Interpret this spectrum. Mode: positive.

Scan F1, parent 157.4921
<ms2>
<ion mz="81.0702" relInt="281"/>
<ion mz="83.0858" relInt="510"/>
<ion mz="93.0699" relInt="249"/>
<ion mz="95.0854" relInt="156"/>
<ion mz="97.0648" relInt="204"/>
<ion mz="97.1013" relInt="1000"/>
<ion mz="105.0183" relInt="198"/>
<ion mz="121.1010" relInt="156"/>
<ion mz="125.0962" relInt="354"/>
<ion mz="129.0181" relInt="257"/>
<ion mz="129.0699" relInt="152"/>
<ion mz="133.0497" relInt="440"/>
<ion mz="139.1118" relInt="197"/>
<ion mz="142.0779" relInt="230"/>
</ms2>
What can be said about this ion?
No confident formula. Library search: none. Observed at 7.8 min.

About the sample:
Source given for the study: environmental samples
Mass spectrometer: Q Exactive
Preparation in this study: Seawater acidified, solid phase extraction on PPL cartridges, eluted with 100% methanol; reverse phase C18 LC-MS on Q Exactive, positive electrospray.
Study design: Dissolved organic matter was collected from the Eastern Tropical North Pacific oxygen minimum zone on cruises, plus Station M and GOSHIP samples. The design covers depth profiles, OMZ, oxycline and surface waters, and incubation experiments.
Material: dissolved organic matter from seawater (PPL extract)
Extract: solid phase extraction (PPL), methanol
Method: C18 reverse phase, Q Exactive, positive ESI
Study: Lab ETNP 2017 and 2018
Keywords: DOM, marine metabolomes
MassIVE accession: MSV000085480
